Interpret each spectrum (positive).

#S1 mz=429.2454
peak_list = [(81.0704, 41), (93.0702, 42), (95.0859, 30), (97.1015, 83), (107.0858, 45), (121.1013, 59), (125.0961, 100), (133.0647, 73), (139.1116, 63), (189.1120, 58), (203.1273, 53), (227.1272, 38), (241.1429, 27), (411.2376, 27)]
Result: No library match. Ranked ion formulas (unconfirmed): C20H38NaO8+, score 0.21. By mass alone: 125.0961 C8H13O+, 121.1013 C9H13+, 107.0858 C8H11+, 97.1015 C7H13+, 95.0859 C7H11+, 93.0702 C7H9+, 81.0704 C6H9+. RT 252 s.

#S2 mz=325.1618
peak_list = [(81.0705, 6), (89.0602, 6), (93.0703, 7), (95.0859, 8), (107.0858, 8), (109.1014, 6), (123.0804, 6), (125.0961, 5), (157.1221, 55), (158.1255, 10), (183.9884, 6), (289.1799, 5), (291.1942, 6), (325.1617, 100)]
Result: Ion C15H26NaO6+, likely [M+Na]+ of C15H26O6; structure open. Another ion of the same compound would help confirm this. (p = 0.78). RT 246 s.
Fragment ions: 81.0705 = C6H9+ | 89.0602 = C4H9O2+ | 93.0703 = C7H9+ | 95.0859 = C7H11+ | 107.0858 = C8H11+ | 109.1014 = C8H13+ | 123.0804 = C8H11O+ | 125.0961 = C8H13O+ | 157.1221 = C9H17O2+ | 325.1617 = precursor

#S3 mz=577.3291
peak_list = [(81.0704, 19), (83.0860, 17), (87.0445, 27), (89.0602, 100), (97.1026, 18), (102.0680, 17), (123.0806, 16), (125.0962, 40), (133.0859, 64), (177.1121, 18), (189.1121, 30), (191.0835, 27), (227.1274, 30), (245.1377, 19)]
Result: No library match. Ranked ion formulas (unconfirmed): C32H50O7P+, score 0.84. Assuming C32H50O7P+: assigned ions: 227.1274 C12H19O4+, 191.0835 C8H16O3P+, 189.1121 C9H17O4+, 125.0962 C8H13O+, 123.0806 C8H11O+, 87.0445 C4H7O2+, 83.0860 C6H11+, 81.0704 C6H9+. RT 249 s.

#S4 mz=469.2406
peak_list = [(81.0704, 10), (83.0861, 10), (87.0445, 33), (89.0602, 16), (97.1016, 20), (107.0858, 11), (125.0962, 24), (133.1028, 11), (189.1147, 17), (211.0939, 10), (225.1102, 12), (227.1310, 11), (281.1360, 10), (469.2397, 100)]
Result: Ion C22H38NaO9+, likely [M+Na]+ of C22H38O9; structure open. This scan alone may not settle the call. (p = 0.85). RT 252 s.
Fragment ions: 81.0704 = C6H9+ | 83.0861 = C6H11+ | 87.0445 = C4H7O2+ | 89.0602 = C4H9O2+ | 97.1016 = C7H13+ | 107.0858 = C8H11+ | 125.0962 = C8H13O+ | 211.0939 = C9H16NaO4+ | 225.1102 = C10H18NaO4+ | 281.1360 = C13H22NaO5+ | 469.2397 = precursor

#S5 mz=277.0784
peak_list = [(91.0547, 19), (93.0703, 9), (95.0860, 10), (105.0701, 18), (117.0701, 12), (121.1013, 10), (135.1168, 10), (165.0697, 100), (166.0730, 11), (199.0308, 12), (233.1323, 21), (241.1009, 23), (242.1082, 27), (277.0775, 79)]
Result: Tentatively (2-Chlorophenyl)diphenylmethanol, OC(c1ccccc1)(c1ccccc1)c1ccccc1Cl (C19H15ClO, [M+H-H2O]+). Class: Triphenyl compounds. (p = 0.66). RT 248 s.
Chance of each structure for C19H15ClO [M+H-H2O]+: (2-Chlorophenyl)diphenylmethanol, OC(c1ccccc1)(c1ccccc1)c1ccccc1Cl 0.66 | (4-chlorophenyl)-diphenylmethanol, OC(c1ccccc1)(c1ccccc1)c1ccc(Cl)cc1 0.03 | not listed 0.31
Fragment ions: 91.0547 = C7H7+ | 93.0703 = C7H9+ | 105.0701 = C8H9+ | 117.0701 = C9H9+ | 165.0697 = C13H9+ | 199.0308 = C13H8Cl+ | 241.1009 = C19H13+ | 242.1082 = C19H14+• | 277.0775 = precursor

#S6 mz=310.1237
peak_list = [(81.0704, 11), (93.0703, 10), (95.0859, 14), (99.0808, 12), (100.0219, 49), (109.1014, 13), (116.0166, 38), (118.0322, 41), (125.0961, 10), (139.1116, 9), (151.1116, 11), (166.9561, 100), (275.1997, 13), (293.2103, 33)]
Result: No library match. Formula: undetermined. By mass alone: 125.0961 C8H13O+, 109.1014 C8H13+, 99.0808 C6H11O+, 95.0859 C7H11+, 93.0703 C7H9+, 81.0704 C6H9+. RT 251 s.

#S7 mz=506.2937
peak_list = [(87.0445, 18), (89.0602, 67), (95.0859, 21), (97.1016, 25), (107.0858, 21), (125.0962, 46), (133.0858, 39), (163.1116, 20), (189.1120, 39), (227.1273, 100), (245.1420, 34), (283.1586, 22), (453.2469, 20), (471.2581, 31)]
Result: Tentative composition C24H44NO10+. This scan alone may not settle the call. (p = 0.85). RT 249 s.
Fragment ions: 87.0445 = C4H7O2+ | 89.0602 = C4H9O2+ | 95.0859 = C7H11+ | 97.1016 = C7H13+ | 107.0858 = C8H11+ | 125.0962 = C8H13O+ | 163.1116 = C11H15O+ | 189.1120 = C9H17O4+ | 227.1273 = C12H19O4+ | 245.1420 = C15H19NO2+• | 453.2469 = C24H37O8+ | 471.2581 = C24H39O9+

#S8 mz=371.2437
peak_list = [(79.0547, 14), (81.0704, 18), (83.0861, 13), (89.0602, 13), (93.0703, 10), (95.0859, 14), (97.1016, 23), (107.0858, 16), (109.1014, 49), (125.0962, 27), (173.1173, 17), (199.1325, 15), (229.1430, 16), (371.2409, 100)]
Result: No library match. Formula: undetermined. By mass alone: 173.1173 C9H17O3+, 125.0962 C8H13O+, 109.1014 C8H13+, 107.0858 C8H11+, 97.1016 C7H13+, 95.0859 C7H11+, 93.0703 C7H9+, 89.0602 C4H9O2+, 83.0861 C6H11+, 81.0704 C6H9+, 79.0547 C6H7+. Possible markers: 89.0602 (polyethylene glycol unit). RT 252 s.

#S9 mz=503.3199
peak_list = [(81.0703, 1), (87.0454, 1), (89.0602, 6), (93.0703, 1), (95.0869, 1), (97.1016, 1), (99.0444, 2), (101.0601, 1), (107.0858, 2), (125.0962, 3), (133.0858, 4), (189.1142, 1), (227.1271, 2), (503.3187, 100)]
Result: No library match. Ranked ion formulas (unconfirmed): C26H47O9+, score 0.52. If right, neutral C26H46O9, [M+H]+. Assuming C26H47O9+: peaks explained: 227.1271 C12H19O4+, 125.0962 C8H13O+, 107.0858 C8H11+, 101.0601 C5H9O2+, 99.0444 C5H7O2+, 97.1016 C7H13+, 93.0703 C7H9+, 89.0602 C4H9O2+, 81.0703 C6H9+. RT 244 s.

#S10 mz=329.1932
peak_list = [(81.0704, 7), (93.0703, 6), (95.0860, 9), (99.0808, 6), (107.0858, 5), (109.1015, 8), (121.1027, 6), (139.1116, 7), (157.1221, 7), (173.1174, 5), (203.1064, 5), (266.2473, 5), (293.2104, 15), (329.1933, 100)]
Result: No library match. Formula: undetermined. By mass alone: 173.1174 C9H17O3+, 109.1015 C8H13+, 107.0858 C8H11+, 99.0808 C6H11O+, 95.0860 C7H11+, 93.0703 C7H9+, 81.0704 C6H9+. RT 247 s.

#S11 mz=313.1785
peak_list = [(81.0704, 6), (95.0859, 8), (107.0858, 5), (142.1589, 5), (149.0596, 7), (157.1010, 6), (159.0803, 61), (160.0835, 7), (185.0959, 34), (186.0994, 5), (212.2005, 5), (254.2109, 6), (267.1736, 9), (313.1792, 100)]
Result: Ion C20H25O3+, likely [M+H]+ of C20H24O3; structure open. (p = 0.77). RT 243 s.
Chance of each structure: Cc1c2c(cc3occc13)C1(C)CCCC(C)(C(=O)O)C1CC2 as [M+H]+ 0.11 | C=C(CO)c1ccc2c(c1)C(O)CC1C(C)(C(=O)O)CCCC21C as [M+H-H2O]+ 0.03 | not listed 0.86
Fragment ions: 81.0704 = C6H9+ | 95.0859 = C7H11+ | 107.0858 = C8H11+ | 149.0596 = C9H9O2+ | 157.1010 = C12H13+ | 159.0803 = C11H11O+ | 185.0959 = C13H13O+ | 267.1736 = C19H23O+ | 313.1792 = precursor

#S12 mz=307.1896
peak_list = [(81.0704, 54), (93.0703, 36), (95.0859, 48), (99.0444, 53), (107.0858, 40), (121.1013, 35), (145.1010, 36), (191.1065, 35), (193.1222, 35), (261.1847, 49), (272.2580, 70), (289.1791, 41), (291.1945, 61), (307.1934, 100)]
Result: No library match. Formula: undetermined. Mass differences fit H2O to 289.1791, CH2O2 to 261.1847. By mass alone: 145.1010 C11H13+, 121.1013 C9H13+, 107.0858 C8H11+, 99.0444 C5H7O2+, 95.0859 C7H11+, 93.0703 C7H9+, 81.0704 C6H9+. RT 250 s.

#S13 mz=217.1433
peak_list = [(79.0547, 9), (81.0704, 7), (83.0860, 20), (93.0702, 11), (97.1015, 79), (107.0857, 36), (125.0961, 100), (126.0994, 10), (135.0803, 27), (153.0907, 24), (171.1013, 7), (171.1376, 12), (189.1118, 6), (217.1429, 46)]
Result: Tentatively azelaic acid monoethyl ester, CCOC(=O)CCCCCCCC(=O)O (C11H20O4, [M+H]+). (p = 0.55). RT 242 s.
Chance of each structure for C11H20O4 [M+H]+: azelaic acid monoethyl ester, CCOC(=O)CCCCCCCC(=O)O 0.55 | Undecanedioic acid, O=C(O)CCCCCCCCCC(=O)O 0.03 | not listed 0.42
Fragment ions: 79.0547 = C6H7+ | 81.0704 = C6H9+ | 83.0860 = C6H11+ | 93.0702 = C7H9+ | 97.1015 = C7H13+ | 107.0857 = C8H11+ | 125.0961 = C8H13O+ | 135.0803 = C9H11O+ | 153.0907 = C9H13O2+ | 171.1013 = C9H15O3+ | 171.1376 = C10H19O2+ | 189.1118 = C9H17O4+ | 217.1429 = precursor

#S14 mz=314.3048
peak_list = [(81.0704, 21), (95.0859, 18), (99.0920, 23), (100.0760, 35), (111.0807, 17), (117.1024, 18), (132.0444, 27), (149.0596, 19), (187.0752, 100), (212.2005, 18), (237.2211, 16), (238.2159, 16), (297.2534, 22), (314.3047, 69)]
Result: Tentative composition C19H40NO2+. RT 249 s.

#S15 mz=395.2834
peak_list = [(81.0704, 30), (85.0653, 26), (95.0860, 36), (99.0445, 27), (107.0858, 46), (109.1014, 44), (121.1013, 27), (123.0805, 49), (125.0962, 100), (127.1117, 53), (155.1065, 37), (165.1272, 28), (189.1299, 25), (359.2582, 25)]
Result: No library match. Formula: undetermined. By mass alone: 127.1117 C8H15O+, 125.0962 C8H13O+, 123.0805 C8H11O+, 121.1013 C9H13+, 109.1014 C8H13+, 107.0858 C8H11+, 99.0445 C5H7O2+, 95.0860 C7H11+, 85.0653 C5H9O+, 81.0704 C6H9+. RT 247 s.

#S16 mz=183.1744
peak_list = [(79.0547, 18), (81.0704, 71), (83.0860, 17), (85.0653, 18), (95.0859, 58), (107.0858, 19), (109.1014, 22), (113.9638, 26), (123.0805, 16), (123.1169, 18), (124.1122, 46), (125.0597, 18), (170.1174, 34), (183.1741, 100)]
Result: Ion C12H23O+, likely [M+H]+ of C12H22O; structure open. RT 243 s.

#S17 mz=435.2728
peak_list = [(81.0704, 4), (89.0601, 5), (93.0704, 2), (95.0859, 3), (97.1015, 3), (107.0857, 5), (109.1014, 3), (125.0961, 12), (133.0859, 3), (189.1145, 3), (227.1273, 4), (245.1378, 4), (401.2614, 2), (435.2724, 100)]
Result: Tentative composition C25H39O6+. This scan alone may not settle the call. (p = 0.79). RT 247 s.
Fragment ions: 81.0704 = C6H9+ | 93.0704 = C7H9+ | 95.0859 = C7H11+ | 97.1015 = C7H13+ | 107.0857 = C8H11+ | 109.1014 = C8H13+ | 125.0961 = C8H13O+ | 227.1273 = C12H19O4+ | 245.1378 = C12H21O5+ | 435.2724 = precursor

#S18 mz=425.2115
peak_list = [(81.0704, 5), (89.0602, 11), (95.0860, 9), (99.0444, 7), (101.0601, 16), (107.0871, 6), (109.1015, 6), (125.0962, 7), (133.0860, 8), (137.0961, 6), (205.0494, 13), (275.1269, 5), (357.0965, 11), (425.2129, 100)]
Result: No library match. Formula: undetermined. By mass alone: 137.0961 C9H13O+, 125.0962 C8H13O+, 109.1015 C8H13+, 101.0601 C5H9O2+, 99.0444 C5H7O2+, 95.0860 C7H11+, 89.0602 C4H9O2+, 81.0704 C6H9+. Possible markers: 89.0602 (polyethylene glycol unit). RT 247 s.

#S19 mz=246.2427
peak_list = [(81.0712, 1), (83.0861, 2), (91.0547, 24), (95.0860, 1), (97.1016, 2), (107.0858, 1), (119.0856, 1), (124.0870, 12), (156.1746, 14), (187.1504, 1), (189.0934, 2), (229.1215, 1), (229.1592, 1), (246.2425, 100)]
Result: Ion C14H32NO2+, likely [M+H]+ of C14H31NO2; structure open. RT 252 s.

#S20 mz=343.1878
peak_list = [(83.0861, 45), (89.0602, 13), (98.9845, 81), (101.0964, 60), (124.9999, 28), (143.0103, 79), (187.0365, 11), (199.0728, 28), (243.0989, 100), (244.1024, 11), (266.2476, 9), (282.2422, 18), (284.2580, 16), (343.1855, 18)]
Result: Tentatively bis(2-butoxyethyl) 2-hydroxyethyl phosphate, CCCCOCCOP(=O)(OCCO)OCCOCCCC (C14H31O7P, [M+H]+). Class: Organic phosphoric acids and derivatives. (p = 0.61). RT 247 s.
Chance of each structure for C14H31O7P [M+H]+: bis(2-butoxyethyl) 2-hydroxyethyl phosphate, CCCCOCCOP(=O)(OCCO)OCCOCCCC 0.61 | CCCCOCCOCCOP(=O)(O)OCCOCCCC (in silico) 0.05 | not listed 0.34
Fragment ions: 83.0861 = C6H11+ | 89.0602 = C4H9O2+ | 98.9845 = H4O4P+ | 101.0964 = C6H13O+ | 124.9999 = C2H6O4P+ | 143.0103 = C2H8O5P+ | 187.0365 = C4H12O6P+ | 199.0728 = C6H16O5P+ | 243.0989 = C8H20O6P+ | 343.1855 = precursor

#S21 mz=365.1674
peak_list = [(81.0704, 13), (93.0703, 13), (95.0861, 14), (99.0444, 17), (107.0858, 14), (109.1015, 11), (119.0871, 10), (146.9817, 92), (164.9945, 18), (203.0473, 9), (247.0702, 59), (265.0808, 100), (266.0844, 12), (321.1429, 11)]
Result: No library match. Formula: undetermined. By mass alone: 109.1015 C8H13+, 107.0858 C8H11+, 99.0444 C5H7O2+, 95.0861 C7H11+, 93.0703 C7H9+, 81.0704 C6H9+. RT 248 s.

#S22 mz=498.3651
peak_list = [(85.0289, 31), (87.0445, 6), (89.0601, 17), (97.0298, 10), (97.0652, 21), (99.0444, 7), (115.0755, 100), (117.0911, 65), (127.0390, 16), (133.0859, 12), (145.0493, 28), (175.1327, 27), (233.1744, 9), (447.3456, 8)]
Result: Tentative composition C24H52NO9+. This scan alone may not settle the call. (p = 0.68). RT 242 s.
Fragment ions: 85.0289 = C4H5O2+ | 87.0445 = C4H7O2+ | 89.0601 = C4H9O2+ | 97.0652 = C6H9O+ | 99.0444 = C5H7O2+ | 115.0755 = C6H11O2+ | 117.0911 = C6H13O2+ | 127.0390 = C6H7O3+ | 145.0493 = C6H9O4+ | 175.1327 = C9H19O3+ | 233.1744 = C12H25O4+

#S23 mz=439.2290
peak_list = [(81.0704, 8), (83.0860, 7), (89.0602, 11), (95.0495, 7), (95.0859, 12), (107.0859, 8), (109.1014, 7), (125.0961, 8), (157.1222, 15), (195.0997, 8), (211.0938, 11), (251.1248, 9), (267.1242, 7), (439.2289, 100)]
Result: Ion C21H36NaO8+, likely [M+Na]+ of C21H36O8; structure open. This scan alone may not settle the call. (p = 0.89). RT 251 s.
Fragment ions: 81.0704 = C6H9+ | 83.0860 = C6H11+ | 89.0602 = C4H9O2+ | 95.0495 = C6H7O+ | 95.0859 = C7H11+ | 107.0859 = C8H11+ | 109.1014 = C8H13+ | 125.0961 = C8H13O+ | 157.1222 = C9H17O2+ | 195.0997 = C9H16NaO3+ | 211.0938 = C9H16NaO4+ | 251.1248 = C12H20NaO4+ | 439.2289 = precursor

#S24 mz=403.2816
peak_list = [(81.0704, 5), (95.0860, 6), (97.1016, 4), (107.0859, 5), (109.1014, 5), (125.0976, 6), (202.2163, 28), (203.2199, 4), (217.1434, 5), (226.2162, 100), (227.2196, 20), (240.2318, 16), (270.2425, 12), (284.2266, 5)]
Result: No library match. Formula: undetermined. By mass alone: 109.1014 C8H13+, 107.0859 C8H11+, 95.0860 C7H11+. RT 251 s.

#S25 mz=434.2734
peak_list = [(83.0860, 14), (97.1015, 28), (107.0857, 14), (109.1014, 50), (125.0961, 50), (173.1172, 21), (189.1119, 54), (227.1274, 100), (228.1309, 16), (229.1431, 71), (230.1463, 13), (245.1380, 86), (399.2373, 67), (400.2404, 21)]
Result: Ion C21H40NO8+, likely [M+NH4]+ of C21H36O8; structure open. (p = 0.99). RT 253 s.
Fragment ions: 83.0860 = C6H11+ | 97.1015 = C7H13+ | 107.0857 = C8H11+ | 109.1014 = C8H13+ | 125.0961 = C8H13O+ | 173.1172 = C9H17O3+ | 189.1119 = C9H17O4+ | 227.1274 = C12H19O4+ | 229.1431 = C12H21O4+ | 245.1380 = C12H21O5+ | 399.2373 = C21H35O7+

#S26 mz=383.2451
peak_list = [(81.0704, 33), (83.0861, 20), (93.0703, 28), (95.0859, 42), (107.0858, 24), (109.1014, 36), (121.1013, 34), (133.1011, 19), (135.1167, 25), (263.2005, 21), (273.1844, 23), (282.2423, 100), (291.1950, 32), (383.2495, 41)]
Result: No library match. Formula: undetermined. By mass alone: 135.1167 C10H15+, 121.1013 C9H13+, 109.1014 C8H13+, 107.0858 C8H11+, 95.0859 C7H11+, 93.0703 C7H9+, 83.0861 C6H11+, 81.0704 C6H9+. RT 252 s.

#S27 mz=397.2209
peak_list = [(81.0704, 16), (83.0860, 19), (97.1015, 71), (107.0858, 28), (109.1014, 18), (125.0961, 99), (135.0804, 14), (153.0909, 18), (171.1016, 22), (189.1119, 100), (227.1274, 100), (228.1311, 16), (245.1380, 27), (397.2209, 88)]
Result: Tentative composition C21H33O7+. Another ion of the same compound would help confirm this. (p = 0.87). RT 244 s.
Fragment ions: 81.0704 = C6H9+ | 83.0860 = C6H11+ | 97.1015 = C7H13+ | 107.0858 = C8H11+ | 109.1014 = C8H13+ | 125.0961 = C8H13O+ | 135.0804 = C9H11O+ | 153.0909 = C9H13O2+ | 171.1016 = C9H15O3+ | 189.1119 = C9H17O4+ | 227.1274 = C12H19O4+ | 245.1380 = C12H21O5+ | 397.2209 = precursor

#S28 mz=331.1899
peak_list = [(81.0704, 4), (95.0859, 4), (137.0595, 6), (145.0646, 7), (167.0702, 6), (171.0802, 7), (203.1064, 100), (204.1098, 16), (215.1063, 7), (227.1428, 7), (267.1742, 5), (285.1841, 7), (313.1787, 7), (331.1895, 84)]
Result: Tentatively 15-Hydroxy-7-oxodehydroabietic acid, CC(C)(O)c1ccc2c(c1)C(=O)CC1C(C)(C(=O)O)CCCC21C (C20H26O4, [M+H]+). Class: Prenol lipids. (p = 0.60). RT 241 s.
Chance of each structure for C20H26O4 [M+H]+: 15-Hydroxy-7-oxodehydroabietic acid, CC(C)(O)c1ccc2c(c1)C(=O)CC1C(C)(C(=O)O)CCCC21C 0.60 | not listed 0.40
Fragment ions: 81.0704 = C6H9+ | 137.0595 = C8H9O2+ | 145.0646 = C10H9O+ | 167.0702 = C9H11O3+ | 171.0802 = C12H11O+ | 203.1064 = C13H15O2+ | 215.1063 = C14H15O2+ | 227.1428 = C16H19O+ | 267.1742 = C19H23O+ | 285.1841 = C19H25O2+ | 313.1787 = C20H25O3+ | 331.1895 = precursor

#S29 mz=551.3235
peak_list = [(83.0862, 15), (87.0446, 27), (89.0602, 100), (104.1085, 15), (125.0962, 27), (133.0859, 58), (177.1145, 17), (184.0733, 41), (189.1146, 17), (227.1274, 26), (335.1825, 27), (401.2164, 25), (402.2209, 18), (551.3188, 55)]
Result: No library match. Formula: undetermined. By mass alone: 125.0962 C8H13O+, 89.0602 C4H9O2+, 87.0446 C4H7O2+, 83.0862 C6H11+. Possible markers: 89.0602 (polyethylene glycol unit). RT 249 s.

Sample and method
Source given for the study: environmental samples
Mass spectrometer: Q Exactive
Setting: roommates apartment
Extract: 50% ethanol swab
Material: surface swab
Data set: MS Human Habitat Group 4
Tags: Room, floor, furniture, environment
